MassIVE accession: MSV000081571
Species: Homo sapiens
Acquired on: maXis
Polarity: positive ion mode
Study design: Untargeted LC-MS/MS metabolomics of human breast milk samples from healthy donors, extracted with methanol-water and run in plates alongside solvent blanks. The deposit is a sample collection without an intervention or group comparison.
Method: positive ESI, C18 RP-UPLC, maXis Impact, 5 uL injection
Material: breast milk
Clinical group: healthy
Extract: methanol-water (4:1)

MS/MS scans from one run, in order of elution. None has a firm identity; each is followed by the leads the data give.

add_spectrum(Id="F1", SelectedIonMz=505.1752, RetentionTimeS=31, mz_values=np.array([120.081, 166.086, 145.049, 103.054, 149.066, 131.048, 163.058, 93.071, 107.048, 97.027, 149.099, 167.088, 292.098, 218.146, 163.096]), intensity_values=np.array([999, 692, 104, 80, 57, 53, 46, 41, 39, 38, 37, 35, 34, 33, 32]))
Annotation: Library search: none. No formula scored well. Small ions: 120.081 C8H10N+, 103.054 C8H7+. Often a marker: 120.081 (phenylalanine immonium); isomers are possible.

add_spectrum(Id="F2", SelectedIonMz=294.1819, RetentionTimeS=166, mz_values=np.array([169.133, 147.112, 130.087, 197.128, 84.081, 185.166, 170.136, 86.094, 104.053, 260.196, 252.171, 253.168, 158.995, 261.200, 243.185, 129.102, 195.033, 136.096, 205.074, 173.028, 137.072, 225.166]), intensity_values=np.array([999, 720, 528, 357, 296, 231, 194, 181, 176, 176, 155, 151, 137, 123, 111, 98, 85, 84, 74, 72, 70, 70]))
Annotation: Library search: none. Ranked ion formulas (unconfirmed): C15H24N3O3+ (score 0.10, explains 59%). Losses from the precursor: C2H2O to 252.171. Small ions: 147.112 C6H15N2O2+, 136.096 C5H14NO3+, 130.087 C6H12NO2+, 129.102 C6H13N2O+, 84.081 C5H10N+. Often a marker: 84.081 (lysine or pipecolate immonium); isomers are possible.

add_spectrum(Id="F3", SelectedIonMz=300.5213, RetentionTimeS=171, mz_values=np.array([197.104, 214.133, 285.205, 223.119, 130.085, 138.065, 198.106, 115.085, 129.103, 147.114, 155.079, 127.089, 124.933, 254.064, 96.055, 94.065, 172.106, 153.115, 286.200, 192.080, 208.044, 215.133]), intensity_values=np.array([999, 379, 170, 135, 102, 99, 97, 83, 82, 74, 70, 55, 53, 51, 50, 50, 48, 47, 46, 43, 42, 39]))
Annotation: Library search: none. No formula scored well. Small ions: 96.055 C4H6N3+, 94.065 C6H8N+.

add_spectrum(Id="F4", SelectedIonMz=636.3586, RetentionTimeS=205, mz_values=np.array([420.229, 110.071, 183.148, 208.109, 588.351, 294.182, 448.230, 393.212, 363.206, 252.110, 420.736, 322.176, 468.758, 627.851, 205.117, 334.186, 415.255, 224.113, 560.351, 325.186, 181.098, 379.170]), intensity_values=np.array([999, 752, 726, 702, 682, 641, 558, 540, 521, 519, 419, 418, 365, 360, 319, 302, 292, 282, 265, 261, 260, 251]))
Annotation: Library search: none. No formula scored well.

add_spectrum(Id="F5", SelectedIonMz=430.2430, RetentionTimeS=205, mz_values=np.array([216.124, 159.066, 115.039, 123.114, 242.137, 99.041, 365.111, 430.240, 84.083, 273.054, 207.020, 360.193, 240.959, 272.078, 276.995, 136.073, 309.895, 160.074, 295.019, 260.959, 231.118, 285.924]), intensity_values=np.array([999, 280, 132, 120, 104, 101, 69, 67, 59, 57, 52, 51, 49, 49, 45, 44, 42, 41, 40, 39, 38, 38]), ann=["C10H18NO4+", "", "C5H7O3+", "", "", "", "", "C21H36NO8+ precursor", "", "", "", "", "", "", "", "", "", "", "", "", "", ""])
Annotation: Best ion formula, uncertain: C21H36NO8+. A better scan would help confirm this.

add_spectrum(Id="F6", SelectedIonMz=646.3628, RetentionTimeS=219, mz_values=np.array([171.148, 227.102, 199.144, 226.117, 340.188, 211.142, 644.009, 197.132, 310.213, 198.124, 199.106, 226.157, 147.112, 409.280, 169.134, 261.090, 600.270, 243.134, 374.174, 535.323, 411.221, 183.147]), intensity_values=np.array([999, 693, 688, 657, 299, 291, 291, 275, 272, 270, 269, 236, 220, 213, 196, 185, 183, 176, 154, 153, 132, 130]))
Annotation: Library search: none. No formula scored well. Small ions: 169.134 C9H17N2O+, 147.112 C6H15N2O2+.

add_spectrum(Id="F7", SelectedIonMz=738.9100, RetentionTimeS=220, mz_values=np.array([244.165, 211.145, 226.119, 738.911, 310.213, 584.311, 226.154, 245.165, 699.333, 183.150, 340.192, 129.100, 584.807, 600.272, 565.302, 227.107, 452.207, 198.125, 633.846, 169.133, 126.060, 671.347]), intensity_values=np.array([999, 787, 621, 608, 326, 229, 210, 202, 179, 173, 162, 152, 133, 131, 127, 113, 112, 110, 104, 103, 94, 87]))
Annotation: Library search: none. No formula scored well.

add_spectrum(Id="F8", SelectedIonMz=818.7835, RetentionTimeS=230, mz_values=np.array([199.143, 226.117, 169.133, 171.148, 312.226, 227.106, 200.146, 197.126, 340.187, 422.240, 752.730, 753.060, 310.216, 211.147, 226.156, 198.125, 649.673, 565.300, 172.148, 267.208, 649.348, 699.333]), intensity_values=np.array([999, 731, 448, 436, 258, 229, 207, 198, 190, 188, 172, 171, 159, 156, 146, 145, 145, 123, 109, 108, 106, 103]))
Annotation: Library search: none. No formula scored well.

add_spectrum(Id="F9", SelectedIonMz=311.0804, RetentionTimeS=231, mz_values=np.array([156.076, 108.044, 156.011, 311.081, 245.103, 173.057, 154.061, 218.022, 230.079, 157.078, 92.050, 155.067, 141.054, 157.046, 236.033]), intensity_values=np.array([999, 440, 270, 193, 155, 141, 127, 126, 109, 77, 73, 61, 59, 39, 36]), ann=["C6H10N3O2+ (piece *Nc1cc(OC)nc(OC)n1)", "C6H6NO+", "C6H6NO2S+ (piece *S(=O)(=O)c1ccc(N)cc1)", "C12H15N4O4S+ precursor", "C12H13N4O2+", "C9H7N3O+•", "C6H8N3O2+ (piece *Nc1cc(OC)nc(OC)n1)", "C6H8N3O4S+ (piece *S(=O)(=O)Nc1cc(OC)nc(OC)n1)", "C11H10N4O2+•", "", "C6H6N+ (piece *c1ccc(N)cc1)", "", "C7H9O3+", "", ""])
Annotation: Likely Sulfadimethoxine, COc1cc(NS(=O)(=O)c2ccc(N)cc2)nc(OC)n1 (C12H14N4O4S, [M+H]+). Likely class: Benzene and substituted derivatives.
Candidates for C12H14N4O4S [M+H]+, with the chance of each: Sulfadimethoxine, COc1cc(NS(=O)(=O)c2ccc(N)cc2)nc(OC)n1 78% | sulphamoprine, COc1cc(OC)nc(NS(=O)(=O)c2ccc(N)cc2)n1 9% | Sulfadoxine, COc1ncnc(NS(=O)(=O)c2ccc(N)cc2)c1OC 5% | none of these 8%

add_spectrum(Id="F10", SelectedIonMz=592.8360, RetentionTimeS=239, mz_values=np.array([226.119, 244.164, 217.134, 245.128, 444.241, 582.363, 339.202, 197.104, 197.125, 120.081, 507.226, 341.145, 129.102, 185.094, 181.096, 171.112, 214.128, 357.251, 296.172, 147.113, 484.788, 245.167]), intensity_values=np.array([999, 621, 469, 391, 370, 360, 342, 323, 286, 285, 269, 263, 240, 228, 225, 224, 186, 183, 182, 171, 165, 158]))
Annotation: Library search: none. No formula scored well. Small ions: 129.102 C6H13N2O+, 120.081 C8H10N+. Often a marker: 120.081 (phenylalanine immonium); isomers are possible.

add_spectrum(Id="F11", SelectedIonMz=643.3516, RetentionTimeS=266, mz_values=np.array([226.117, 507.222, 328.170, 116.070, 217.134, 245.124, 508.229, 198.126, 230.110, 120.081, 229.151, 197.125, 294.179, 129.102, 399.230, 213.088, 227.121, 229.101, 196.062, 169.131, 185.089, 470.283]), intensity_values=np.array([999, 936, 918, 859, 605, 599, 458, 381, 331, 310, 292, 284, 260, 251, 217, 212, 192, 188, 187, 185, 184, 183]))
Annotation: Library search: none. No formula scored well. Small ions: 120.081 C8H10N+, 116.070 C5H10NO2+. Often a marker: 120.081 (phenylalanine immonium); isomers are possible.

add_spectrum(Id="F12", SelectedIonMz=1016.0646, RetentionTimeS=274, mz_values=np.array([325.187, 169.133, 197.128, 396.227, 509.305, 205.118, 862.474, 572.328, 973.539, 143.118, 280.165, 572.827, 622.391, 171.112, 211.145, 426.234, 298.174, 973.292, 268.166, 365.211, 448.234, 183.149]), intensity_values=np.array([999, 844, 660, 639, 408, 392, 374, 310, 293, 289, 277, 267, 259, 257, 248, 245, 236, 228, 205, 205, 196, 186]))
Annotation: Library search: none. No formula scored well. Small ions: 169.133 C9H17N2O+.

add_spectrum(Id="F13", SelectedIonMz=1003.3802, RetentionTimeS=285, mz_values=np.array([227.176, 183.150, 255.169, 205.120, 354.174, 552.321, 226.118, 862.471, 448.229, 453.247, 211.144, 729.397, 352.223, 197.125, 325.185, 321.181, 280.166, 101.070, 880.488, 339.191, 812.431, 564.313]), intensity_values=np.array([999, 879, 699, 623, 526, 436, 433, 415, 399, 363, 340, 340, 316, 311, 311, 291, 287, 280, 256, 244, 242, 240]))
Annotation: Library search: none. No formula scored well. Small ions: 101.070 C4H9N2O+.

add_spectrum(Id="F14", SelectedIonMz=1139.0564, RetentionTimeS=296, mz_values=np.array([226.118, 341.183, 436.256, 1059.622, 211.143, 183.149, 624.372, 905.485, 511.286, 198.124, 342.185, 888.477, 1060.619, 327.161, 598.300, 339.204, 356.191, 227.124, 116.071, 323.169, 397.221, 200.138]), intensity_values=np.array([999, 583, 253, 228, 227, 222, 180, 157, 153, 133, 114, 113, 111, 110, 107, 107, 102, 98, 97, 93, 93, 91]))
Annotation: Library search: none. No formula scored well. Small ions: 116.071 C5H10NO2+.

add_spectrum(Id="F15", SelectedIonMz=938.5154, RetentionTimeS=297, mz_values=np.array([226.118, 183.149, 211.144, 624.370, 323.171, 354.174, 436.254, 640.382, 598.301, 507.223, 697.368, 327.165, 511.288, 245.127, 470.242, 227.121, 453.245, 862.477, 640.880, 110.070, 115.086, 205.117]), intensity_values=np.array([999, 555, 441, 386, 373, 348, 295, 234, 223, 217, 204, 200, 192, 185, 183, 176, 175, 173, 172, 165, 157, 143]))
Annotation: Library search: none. No formula scored well. Small ions: 115.086 C5H11N2O+.
